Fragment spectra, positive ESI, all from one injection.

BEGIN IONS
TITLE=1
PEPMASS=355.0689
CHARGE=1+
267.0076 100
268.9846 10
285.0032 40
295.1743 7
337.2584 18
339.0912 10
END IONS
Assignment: Likely siloxane background ion. This scan alone may not settle the call. Estimated probability 0.93. Eluted at 16.1 min.

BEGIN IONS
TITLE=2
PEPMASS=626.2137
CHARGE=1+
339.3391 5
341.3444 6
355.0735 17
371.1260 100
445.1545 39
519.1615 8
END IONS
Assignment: Likely siloxane background ion. This scan alone may not settle the call. Estimated probability 0.93. Eluted at 16.5 min.

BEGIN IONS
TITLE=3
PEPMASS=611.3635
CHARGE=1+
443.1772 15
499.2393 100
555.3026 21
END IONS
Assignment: Ion formula probably C40H52O3P+. Likely class: Benzene and substituted derivatives. Estimated probability 0.66. Eluted at 16.1 min.
Possible structures for C40H51O3P [M+H]+ (probability): CC(C)(C)c1ccc(OP(Oc2ccc(-c3ccccc3)cc2)Oc2ccc(C(C)(C)C)cc2C(C)(C)C)c(C(C)(C)C)c1 (in silico) 0.10; none of these 0.90
Fragment ions: 443.1772 C28H28O3P+; 499.2393 C32H36O3P+; 555.3026 C36H44O3P+ loss of C4H8

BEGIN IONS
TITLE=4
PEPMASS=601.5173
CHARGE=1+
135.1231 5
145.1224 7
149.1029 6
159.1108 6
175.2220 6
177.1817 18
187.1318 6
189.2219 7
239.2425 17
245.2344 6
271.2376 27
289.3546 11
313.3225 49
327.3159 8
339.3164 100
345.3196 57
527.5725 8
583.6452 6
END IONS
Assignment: Ion formula probably C39H69O4+. Some main peaks are unassigned, so the spectrum may be mixed. Eluted at 16.2 min.

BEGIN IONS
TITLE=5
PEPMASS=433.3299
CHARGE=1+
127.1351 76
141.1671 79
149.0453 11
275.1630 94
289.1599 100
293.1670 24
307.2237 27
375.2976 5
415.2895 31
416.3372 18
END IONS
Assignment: Ion formula probably C27H45O4+. Some main peaks are unassigned, so the spectrum may be mixed. Eluted at 14.8 min.

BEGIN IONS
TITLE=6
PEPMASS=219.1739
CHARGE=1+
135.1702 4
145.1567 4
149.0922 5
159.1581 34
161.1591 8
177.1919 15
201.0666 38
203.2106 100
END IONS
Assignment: Ion formula probably C15H23O+. This scan alone may not settle the call. Some main peaks are unassigned, so the spectrum may be mixed. Eluted at 14.6 min.

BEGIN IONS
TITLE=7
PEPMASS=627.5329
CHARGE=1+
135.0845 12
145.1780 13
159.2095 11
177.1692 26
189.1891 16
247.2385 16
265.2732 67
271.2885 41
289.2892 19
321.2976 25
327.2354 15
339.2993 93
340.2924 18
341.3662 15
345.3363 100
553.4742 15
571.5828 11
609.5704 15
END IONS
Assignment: Ion formula probably C41H71O4+. Eluted at 16.3 min.

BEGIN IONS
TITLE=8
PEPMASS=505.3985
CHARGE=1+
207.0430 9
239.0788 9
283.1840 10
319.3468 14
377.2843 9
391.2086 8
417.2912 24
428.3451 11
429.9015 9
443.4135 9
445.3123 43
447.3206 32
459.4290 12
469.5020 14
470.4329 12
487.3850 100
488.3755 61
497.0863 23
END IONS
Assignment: Ion formula probably C30H53N2O4+. Eluted at 15.8 min.

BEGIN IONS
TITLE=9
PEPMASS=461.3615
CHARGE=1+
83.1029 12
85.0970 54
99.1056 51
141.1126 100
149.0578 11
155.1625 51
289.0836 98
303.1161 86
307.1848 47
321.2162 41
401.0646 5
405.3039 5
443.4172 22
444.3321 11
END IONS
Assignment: Composition C29H49O4+; not identified further. This scan alone may not settle the call. Some main peaks are unassigned, so the spectrum may be mixed. Eluted at 16.5 min.

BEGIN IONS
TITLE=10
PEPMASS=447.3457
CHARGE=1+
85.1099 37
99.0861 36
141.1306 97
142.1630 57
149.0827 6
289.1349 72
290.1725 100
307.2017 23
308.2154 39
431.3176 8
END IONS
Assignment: Ion formula probably C28H47O4+. This scan alone may not settle the call. Some main peaks are unassigned, so the spectrum may be mixed. Eluted at 15.6 min.

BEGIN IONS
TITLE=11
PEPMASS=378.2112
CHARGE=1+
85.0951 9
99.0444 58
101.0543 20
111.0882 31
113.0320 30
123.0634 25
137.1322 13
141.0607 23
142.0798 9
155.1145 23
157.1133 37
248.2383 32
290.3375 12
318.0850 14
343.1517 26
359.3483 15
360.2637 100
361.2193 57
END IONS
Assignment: Fragments with one fitting formula: 137.1322 C10H17+, 99.0444 C5H7O2+. Eluted at 16.4 min.

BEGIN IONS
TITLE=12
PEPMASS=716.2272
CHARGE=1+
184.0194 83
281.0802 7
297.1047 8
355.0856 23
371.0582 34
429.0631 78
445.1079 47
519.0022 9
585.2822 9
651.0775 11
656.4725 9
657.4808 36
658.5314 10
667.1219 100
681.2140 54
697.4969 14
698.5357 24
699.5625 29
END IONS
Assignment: Likely siloxane background ion. This scan alone may not settle the call. Estimated probability 0.93. Eluted at 15.6 min.

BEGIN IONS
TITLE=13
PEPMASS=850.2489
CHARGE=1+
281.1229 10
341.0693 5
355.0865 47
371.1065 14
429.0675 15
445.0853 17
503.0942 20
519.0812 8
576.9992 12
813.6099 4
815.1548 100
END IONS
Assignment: Likely siloxane background ion. This scan alone may not settle the call. Estimated probability 0.93. Eluted at 16.2 min.

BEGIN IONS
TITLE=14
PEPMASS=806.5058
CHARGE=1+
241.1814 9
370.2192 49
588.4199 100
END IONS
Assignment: C48H69N3NaO6+; most likely C48H69N3O6 as [M+Na]+. No structure assigned. Likely class: Benzene and substituted derivatives. This scan alone may not settle the call. Estimated probability 0.75. Eluted at 14.7 min.
Possible structures for C48H69N3O6 [M+Na]+ (probability): Irganox 3114, CC(C)(C)c1cc(Cn2c(=O)n(Cc3cc(C(C)(C)C)c(O)c(C(C)(C)C)c3)c(=O)n(Cc3cc(C(C)(C)C)c(O)c(C(C)(C)C)c3)c2=O)cc(C(C)(C)C)c1O 0.30; none of these 0.70
Fragment ions: 370.2192 C17H33NNaO6+; 588.4199 C42H54NO+

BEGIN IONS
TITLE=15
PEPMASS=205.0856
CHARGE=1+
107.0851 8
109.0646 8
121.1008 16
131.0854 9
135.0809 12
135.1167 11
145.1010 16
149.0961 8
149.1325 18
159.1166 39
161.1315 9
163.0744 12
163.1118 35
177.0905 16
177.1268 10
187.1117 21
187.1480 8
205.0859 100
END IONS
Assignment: Ion formula probably C12H13O3+. This scan alone may not settle the call. Eluted at 15.8 min.

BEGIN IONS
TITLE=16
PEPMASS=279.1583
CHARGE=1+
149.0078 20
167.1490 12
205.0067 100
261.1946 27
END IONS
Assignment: Composition C16H23O4+; not identified further. This scan alone may not settle the call. Some main peaks are unassigned, so the spectrum may be mixed. Eluted at 15.3 min.

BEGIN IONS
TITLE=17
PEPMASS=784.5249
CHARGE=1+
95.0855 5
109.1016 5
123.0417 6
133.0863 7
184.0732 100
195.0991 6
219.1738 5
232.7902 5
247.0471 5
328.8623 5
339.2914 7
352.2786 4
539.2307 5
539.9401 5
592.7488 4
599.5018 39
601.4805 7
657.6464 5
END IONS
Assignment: Fragments with one fitting formula: 133.0863 C6H13O3+, 109.1016 C8H13+. Eluted at 14.7 min.

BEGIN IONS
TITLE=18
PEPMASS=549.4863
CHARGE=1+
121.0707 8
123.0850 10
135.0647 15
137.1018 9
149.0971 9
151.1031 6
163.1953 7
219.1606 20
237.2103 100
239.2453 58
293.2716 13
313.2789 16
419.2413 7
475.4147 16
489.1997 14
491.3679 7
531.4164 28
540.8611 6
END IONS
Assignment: Composition C35H65O4+; not identified further. This scan alone may not settle the call. Eluted at 14.9 min.

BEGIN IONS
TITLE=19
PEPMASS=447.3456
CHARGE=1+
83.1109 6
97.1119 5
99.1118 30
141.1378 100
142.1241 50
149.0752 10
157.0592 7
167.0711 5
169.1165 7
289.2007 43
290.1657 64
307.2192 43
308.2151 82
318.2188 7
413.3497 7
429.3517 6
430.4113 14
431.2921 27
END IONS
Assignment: Ion formula probably C28H47O4+. This scan alone may not settle the call. Some main peaks are unassigned, so the spectrum may be mixed. Eluted at 15.3 min.

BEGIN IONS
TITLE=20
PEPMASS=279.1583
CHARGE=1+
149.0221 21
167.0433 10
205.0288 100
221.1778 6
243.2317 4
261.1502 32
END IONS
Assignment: Ion formula probably C16H23O4+. Some main peaks are unassigned, so the spectrum may be mixed. Eluted at 15.8 min.

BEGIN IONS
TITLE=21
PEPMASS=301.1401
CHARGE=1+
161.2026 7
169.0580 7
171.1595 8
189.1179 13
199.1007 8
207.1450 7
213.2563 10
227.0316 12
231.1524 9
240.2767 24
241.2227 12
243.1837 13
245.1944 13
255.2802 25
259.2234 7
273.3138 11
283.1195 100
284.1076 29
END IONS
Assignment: Ion formula probably C16H22NaO4+. This scan alone may not settle the call. Some main peaks are unassigned, so the spectrum may be mixed. Eluted at 15.3 min.

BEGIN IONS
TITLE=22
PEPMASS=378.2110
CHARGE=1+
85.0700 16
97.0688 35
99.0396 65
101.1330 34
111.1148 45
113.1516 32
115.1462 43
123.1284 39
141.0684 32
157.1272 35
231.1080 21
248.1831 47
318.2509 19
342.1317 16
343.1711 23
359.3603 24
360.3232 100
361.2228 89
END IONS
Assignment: Fragments with one fitting formula: 101.1330 C7H17+. Eluted at 15.6 min.

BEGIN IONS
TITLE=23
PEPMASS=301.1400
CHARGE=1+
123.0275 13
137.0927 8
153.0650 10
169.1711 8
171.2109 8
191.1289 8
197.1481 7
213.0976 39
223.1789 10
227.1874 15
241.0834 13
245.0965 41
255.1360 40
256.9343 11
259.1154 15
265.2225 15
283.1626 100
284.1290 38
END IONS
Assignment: Losses from the precursor: CH2O2 to 255.1360. Eluted at 14.9 min.

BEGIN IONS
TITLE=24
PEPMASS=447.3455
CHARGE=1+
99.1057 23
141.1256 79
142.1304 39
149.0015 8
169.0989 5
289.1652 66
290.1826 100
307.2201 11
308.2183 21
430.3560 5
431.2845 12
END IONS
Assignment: Ion formula probably C28H47O4+. Some main peaks are unassigned, so the spectrum may be mixed. Eluted at 16.3 min.

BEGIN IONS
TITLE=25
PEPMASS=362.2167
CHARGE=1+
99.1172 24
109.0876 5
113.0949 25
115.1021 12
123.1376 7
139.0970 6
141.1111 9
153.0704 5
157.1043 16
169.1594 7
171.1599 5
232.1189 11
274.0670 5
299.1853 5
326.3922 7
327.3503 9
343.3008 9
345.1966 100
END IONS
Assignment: Composition C17H32NO7+; not identified further. This scan alone may not settle the call. Some main peaks are unassigned, so the spectrum may be mixed. Eluted at 15.0 min.

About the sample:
Sample origin: Homo sapiens
Mass spectrometer: LTQ Orbitrap Velos
Study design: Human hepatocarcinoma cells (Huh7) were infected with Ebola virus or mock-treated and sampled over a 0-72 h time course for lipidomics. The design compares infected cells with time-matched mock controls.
Run details: time: 48 h; treatment: Ebola virus infection; material: hepatocarcinoma cell line cells; extract: chloroform/methanol lipid phase (MPLEx); method: lipidomics LC-MS/MS positive mode, LTQ Orbitrap Velos
Study: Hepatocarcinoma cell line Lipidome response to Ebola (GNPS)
Tags: omics, lipidomics, Ebola
Repository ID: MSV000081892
